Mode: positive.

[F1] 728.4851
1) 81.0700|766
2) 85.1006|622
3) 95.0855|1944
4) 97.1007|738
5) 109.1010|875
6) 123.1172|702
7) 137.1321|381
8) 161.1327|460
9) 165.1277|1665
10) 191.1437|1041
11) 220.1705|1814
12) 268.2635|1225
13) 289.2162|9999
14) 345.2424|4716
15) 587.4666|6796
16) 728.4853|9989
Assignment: Tentative formulas, best first: C39H71NO9P+ (100% of fragment height). Precursor loses C2H8NO4P to 587.4666. Small ions: 165.1277 C11H17O+, 123.1172 C9H15+, 109.1010 C8H13+, 97.1007 C7H13+, 95.0855 C7H11+, 85.1006 C6H13+, 81.0700 C6H9+. It comes off at 17.3 min.

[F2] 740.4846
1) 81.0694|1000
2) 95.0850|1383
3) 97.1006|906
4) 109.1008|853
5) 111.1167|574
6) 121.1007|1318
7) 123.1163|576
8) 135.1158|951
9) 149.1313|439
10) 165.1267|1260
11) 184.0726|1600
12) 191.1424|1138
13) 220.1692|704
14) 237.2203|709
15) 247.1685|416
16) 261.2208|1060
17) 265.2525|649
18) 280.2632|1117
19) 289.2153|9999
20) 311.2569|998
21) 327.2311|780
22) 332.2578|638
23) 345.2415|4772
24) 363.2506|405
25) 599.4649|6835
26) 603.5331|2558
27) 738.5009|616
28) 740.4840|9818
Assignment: Best ion formula, uncertain: C40H71NO9P+. It comes off at 16.9 min.
Assigned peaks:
  81.0694 = C6H9+
  95.0850 = C7H11+
  97.1006 = C7H13+
  109.1008 = C8H13+
  111.1167 = C8H15+
  123.1163 = C9H15+
  149.1313 = C11H17+
  165.1267 = C11H17O+
  184.0726 = C5H15NO4P+
  191.1424 = C13H19O+
  220.1692 = C14H22NO+
  237.2203 = C16H29O+
  247.1685 = C16H23O2+
  261.2208 = C18H29O+
  265.2525 = C18H33O+
  280.2632 = C18H34NO+
  289.2153 = C19H29O2+
  311.2569 = C19H35O3+
  332.2578 = C21H34NO2+
  345.2415 = C22H33O3+
  363.2506 = C22H35O4+
  603.5331 = C39H71O4+
  740.4840 = precursor

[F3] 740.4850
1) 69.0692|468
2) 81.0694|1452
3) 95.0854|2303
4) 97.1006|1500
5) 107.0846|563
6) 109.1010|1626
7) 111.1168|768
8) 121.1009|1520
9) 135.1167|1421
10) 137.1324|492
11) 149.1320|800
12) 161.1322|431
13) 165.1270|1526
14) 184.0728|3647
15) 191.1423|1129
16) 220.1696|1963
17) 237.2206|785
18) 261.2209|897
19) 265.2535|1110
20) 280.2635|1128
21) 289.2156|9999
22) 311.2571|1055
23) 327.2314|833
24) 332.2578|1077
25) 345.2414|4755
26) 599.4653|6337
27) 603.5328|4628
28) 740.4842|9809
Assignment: Best ion formula, uncertain: C40H71NO9P+. It comes off at 16.8 min.
Assigned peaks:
  69.0692 = C5H9+
  81.0694 = C6H9+
  95.0854 = C7H11+
  97.1006 = C7H13+
  107.0846 = C8H11+
  109.1010 = C8H13+
  111.1168 = C8H15+
  137.1324 = C10H17+
  149.1320 = C11H17+
  161.1322 = C12H17+
  165.1270 = C11H17O+
  184.0728 = C5H15NO4P+
  191.1423 = C13H19O+
  220.1696 = C14H22NO+
  237.2206 = C16H29O+
  261.2209 = C18H29O+
  265.2535 = C18H33O+
  280.2635 = C18H34NO+
  289.2156 = C19H29O2+
  311.2571 = C19H35O3+
  327.2314 = C22H31O2+
  332.2578 = C21H34NO2+
  345.2414 = C22H33O3+
  599.4653 = C38H63O5+
  603.5328 = C39H71O4+
  740.4842 = precursor

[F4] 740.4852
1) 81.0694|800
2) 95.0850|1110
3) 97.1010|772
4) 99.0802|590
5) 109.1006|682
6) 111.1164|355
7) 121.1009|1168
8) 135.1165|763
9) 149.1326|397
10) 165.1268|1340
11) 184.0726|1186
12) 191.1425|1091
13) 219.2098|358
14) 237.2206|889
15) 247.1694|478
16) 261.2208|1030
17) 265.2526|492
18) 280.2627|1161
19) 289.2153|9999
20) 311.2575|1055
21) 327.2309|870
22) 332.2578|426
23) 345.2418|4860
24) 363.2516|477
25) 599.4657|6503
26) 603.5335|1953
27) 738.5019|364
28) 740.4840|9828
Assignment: Best ion formula, uncertain: C40H71NO9P+. It comes off at 17.1 min.
Assigned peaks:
  81.0694 = C6H9+
  95.0850 = C7H11+
  97.1010 = C7H13+
  99.0802 = C6H11O+
  109.1006 = C8H13+
  165.1268 = C11H17O+
  184.0726 = C5H15NO4P+
  191.1425 = C13H19O+
  237.2206 = C16H29O+
  247.1694 = C16H23O2+
  261.2208 = C18H29O+
  265.2526 = C18H33O+
  280.2627 = C18H34NO+
  289.2153 = C19H29O2+
  311.2575 = C19H35O3+
  332.2578 = C21H34NO2+
  345.2418 = C22H33O3+
  363.2516 = C22H35O4+
  599.4657 = C38H63O5+
  603.5335 = C39H71O4+
  740.4840 = precursor

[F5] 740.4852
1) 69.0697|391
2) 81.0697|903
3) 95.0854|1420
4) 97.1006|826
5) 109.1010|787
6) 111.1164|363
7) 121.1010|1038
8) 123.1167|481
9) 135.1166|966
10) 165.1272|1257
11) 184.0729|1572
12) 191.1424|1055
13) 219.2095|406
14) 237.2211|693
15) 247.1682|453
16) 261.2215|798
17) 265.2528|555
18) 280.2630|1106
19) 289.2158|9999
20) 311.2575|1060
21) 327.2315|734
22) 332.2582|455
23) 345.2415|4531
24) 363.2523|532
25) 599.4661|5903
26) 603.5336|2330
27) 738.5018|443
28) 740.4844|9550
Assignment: Best ion formula, uncertain: C40H71NO9P+. It comes off at 17.1 min.
Assigned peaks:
  81.0697 = C6H9+
  95.0854 = C7H11+
  97.1006 = C7H13+
  109.1010 = C8H13+
  123.1167 = C9H15+
  165.1272 = C11H17O+
  184.0729 = C5H15NO4P+
  191.1424 = C13H19O+
  219.2095 = C16H27+
  237.2211 = C16H29O+
  247.1682 = C16H23O2+
  261.2215 = C18H29O+
  265.2528 = C18H33O+
  280.2630 = C18H34NO+
  289.2158 = C19H29O2+
  311.2575 = C19H35O3+
  327.2315 = C22H31O2+
  332.2582 = C21H34NO2+
  345.2415 = C22H33O3+
  363.2523 = C22H35O4+
  599.4661 = C38H63O5+
  603.5336 = C39H71O4+
  740.4844 = precursor

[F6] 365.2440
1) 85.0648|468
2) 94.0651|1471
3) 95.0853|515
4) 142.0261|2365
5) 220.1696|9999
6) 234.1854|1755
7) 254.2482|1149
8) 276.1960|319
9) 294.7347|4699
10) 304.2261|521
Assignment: Small ions: 95.0853 C7H11+, 94.0651 C6H8N+. It comes off at 17.0 min.

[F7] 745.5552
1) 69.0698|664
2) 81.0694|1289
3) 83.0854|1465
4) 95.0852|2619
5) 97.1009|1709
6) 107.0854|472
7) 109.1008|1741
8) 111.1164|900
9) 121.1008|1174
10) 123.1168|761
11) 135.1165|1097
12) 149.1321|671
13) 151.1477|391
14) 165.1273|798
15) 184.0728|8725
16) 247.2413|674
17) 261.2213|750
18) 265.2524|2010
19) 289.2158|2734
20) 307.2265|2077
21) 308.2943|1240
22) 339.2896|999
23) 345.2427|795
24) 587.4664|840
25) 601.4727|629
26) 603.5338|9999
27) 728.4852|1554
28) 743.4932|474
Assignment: Small ions: 149.1321 C11H17+, 123.1168 C9H15+, 111.1164 C8H15+, 109.1008 C8H13+, 97.1009 C7H13+, 95.0852 C7H11+, 83.0854 C6H11+, 81.0694 C6H9+, 69.0698 C5H9+. It comes off at 16.9 min.

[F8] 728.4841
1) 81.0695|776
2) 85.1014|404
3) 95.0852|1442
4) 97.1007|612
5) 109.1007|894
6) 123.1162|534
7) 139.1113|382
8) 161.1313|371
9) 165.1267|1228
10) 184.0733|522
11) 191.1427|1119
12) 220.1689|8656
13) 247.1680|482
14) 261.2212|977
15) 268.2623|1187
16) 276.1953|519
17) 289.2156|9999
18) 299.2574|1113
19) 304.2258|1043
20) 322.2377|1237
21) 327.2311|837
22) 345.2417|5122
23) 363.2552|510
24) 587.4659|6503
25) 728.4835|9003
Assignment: Tentative formulas, best first: C39H71NO9P+ (100% of fragment height). Precursor loses C2H8NO4P to 587.4659. Small ions: 123.1162 C9H15+, 109.1007 C8H13+, 97.1007 C7H13+, 95.0852 C7H11+, 81.0695 C6H9+. It comes off at 17.2 min.

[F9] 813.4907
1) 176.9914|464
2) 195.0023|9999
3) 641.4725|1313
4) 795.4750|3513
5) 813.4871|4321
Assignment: Best ion formula, uncertain: C41H75NaO12P+. It comes off at 17.1 min.
Assigned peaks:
  176.9914 = C3H7NaO5P+
  195.0023 = C3H9NaO6P+
  795.4750 = C41H73NaO11P+
  813.4871 = precursor

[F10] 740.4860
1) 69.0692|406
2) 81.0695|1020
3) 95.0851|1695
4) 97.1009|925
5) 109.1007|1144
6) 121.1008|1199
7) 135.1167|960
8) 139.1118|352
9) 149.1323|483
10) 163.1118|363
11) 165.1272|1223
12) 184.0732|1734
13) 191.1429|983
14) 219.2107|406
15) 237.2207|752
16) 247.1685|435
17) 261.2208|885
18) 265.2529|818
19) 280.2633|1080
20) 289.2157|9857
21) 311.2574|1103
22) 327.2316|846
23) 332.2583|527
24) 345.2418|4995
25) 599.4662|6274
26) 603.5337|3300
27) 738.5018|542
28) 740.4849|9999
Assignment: Best ion formula, uncertain: C40H71NO9P+. It comes off at 17.1 min.
Assigned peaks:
  69.0692 = C5H9+
  81.0695 = C6H9+
  95.0851 = C7H11+
  97.1009 = C7H13+
  109.1007 = C8H13+
  149.1323 = C11H17+
  165.1272 = C11H17O+
  184.0732 = C5H15NO4P+
  191.1429 = C13H19O+
  219.2107 = C16H27+
  237.2207 = C16H29O+
  247.1685 = C16H23O2+
  261.2208 = C18H29O+
  265.2529 = C18H33O+
  280.2633 = C18H34NO+
  289.2157 = C19H29O2+
  311.2574 = C19H35O3+
  327.2316 = C22H31O2+
  332.2583 = C21H34NO2+
  345.2418 = C22H33O3+
  599.4662 = C38H63O5+
  603.5337 = C39H71O4+
  740.4849 = precursor

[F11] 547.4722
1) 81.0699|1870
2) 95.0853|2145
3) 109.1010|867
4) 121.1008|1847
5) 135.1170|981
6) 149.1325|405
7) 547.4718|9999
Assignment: Ion C35H63O4+, likely [M+H-H2O]+ of C35H64O5; structure open. This scan alone may not settle the call. It comes off at 17.6 min.
Assigned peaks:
  81.0699 = C6H9+
  95.0853 = C7H11+
  109.1010 = C8H13+
  149.1325 = C11H17+
  547.4718 = precursor

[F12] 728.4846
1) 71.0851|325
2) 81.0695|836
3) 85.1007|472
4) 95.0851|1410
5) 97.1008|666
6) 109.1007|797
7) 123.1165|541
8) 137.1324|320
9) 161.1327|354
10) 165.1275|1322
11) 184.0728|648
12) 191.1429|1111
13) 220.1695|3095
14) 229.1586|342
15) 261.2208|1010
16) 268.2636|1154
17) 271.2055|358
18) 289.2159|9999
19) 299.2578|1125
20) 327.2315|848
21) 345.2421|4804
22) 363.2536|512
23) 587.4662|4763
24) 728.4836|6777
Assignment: Tentative formulas, best first: C39H71NO9P+ (100% of fragment height). Precursor loses C2H8NO4P to 587.4662. Small ions: 123.1165 C9H15+, 109.1007 C8H13+, 97.1008 C7H13+, 95.0851 C7H11+, 81.0695 C6H9+. It comes off at 17.2 min.

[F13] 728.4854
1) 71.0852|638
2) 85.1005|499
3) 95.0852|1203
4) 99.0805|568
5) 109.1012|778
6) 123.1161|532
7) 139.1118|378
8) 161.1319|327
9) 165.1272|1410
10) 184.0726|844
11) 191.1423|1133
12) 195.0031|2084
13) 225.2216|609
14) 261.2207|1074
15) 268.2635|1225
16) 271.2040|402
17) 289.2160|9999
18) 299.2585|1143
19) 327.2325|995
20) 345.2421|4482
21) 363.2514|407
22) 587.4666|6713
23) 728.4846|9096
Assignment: Precursor loses C2H8NO4P to 587.4666. Small ions: 123.1161 C9H15+, 109.1012 C8H13+, 95.0852 C7H11+, 71.0852 C5H11+. It comes off at 17.5 min.

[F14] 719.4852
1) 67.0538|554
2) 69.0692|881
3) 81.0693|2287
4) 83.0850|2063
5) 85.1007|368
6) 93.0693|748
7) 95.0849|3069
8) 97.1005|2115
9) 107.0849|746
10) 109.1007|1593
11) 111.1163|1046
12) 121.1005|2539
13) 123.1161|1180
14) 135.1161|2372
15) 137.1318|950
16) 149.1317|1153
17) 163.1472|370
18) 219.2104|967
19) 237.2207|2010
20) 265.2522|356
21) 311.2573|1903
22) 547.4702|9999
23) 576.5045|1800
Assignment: Best ion formula, uncertain: C38H72O10P+. It comes off at 17.8 min.
Assigned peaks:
  67.0538 = C5H7+
  69.0692 = C5H9+
  81.0693 = C6H9+
  83.0850 = C6H11+
  93.0693 = C7H9+
  95.0849 = C7H11+
  97.1005 = C7H13+
  107.0849 = C8H11+
  109.1007 = C8H13+
  111.1163 = C8H15+
  123.1161 = C9H15+
  137.1318 = C10H17+
  149.1317 = C11H17+
  219.2104 = C16H27+
  237.2207 = C16H29O+
  311.2573 = C19H35O3+
  547.4702 = C35H63O4+

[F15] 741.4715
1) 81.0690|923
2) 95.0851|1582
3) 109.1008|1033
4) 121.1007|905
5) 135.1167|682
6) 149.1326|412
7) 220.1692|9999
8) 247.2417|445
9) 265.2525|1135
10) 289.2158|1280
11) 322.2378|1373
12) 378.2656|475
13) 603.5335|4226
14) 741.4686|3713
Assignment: The ion is C40H70O10P+. This scan alone may not settle the call. Some main peaks are unassigned, so the spectrum may be mixed. It comes off at 17.6 min.

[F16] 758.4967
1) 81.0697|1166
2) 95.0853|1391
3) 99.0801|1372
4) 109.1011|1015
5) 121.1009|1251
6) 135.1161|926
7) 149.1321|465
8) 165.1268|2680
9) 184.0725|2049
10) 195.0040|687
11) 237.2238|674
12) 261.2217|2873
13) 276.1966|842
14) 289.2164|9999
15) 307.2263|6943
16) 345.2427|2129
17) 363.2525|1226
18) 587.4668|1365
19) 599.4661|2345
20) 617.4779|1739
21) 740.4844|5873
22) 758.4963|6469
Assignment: Best ion formula, uncertain: C40H73NO10P+. This scan alone may not settle the call. It comes off at 16.9 min.
Assigned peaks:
  81.0697 = C6H9+
  95.0853 = C7H11+
  99.0801 = C6H11O+
  109.1011 = C8H13+
  149.1321 = C11H17+
  165.1268 = C11H17O+
  184.0725 = C5H15NO4P+
  195.0040 = C5H8O6P+
  261.2217 = C18H29O+
  276.1966 = C17H26NO2+
  289.2164 = C19H29O2+
  307.2263 = C19H31O3+
  345.2427 = C22H33O3+
  363.2525 = C22H35O4+
  587.4668 = C37H63O5+
  617.4779 = C38H65O6+
  740.4844 = C40H71NO9P+
  758.4963 = precursor

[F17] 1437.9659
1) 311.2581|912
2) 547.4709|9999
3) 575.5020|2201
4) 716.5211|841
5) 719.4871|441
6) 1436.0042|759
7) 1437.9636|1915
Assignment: The ion is C76H143O20P2+. Another ion of the same compound would help confirm this. Some main peaks are unassigned, so the spectrum may be mixed. It comes off at 17.7 min.

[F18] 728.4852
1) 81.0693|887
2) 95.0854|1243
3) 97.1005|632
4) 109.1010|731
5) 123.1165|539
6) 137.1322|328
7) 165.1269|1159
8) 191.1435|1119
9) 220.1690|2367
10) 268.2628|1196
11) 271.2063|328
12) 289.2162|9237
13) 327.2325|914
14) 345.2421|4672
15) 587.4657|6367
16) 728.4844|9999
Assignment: Tentative formulas, best first: C39H71NO9P+ (100% of fragment height). Precursor loses C2H8NO4P to 587.4657. Small ions: 123.1165 C9H15+, 109.1010 C8H13+, 97.1005 C7H13+, 95.0854 C7H11+, 81.0693 C6H9+. It comes off at 17.2 min.

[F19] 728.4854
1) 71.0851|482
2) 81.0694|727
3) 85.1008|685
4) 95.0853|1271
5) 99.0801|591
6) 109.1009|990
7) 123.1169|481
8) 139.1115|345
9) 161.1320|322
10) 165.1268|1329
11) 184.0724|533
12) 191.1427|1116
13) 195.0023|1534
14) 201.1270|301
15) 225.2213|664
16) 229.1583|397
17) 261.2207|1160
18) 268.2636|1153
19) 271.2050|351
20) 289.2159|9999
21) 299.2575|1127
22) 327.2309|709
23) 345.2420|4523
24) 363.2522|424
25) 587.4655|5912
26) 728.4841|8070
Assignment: Precursor loses C2H8NO4P to 587.4655. Small ions: 109.1009 C8H13+, 95.0853 C7H11+, 85.1008 C6H13+, 81.0694 C6H9+. It comes off at 17.5 min.

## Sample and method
Organism: Alteromonas
Acquired on: impact II
Medium: agar
Extract: Lyophilized
Strain: Cnat-3-28
Study: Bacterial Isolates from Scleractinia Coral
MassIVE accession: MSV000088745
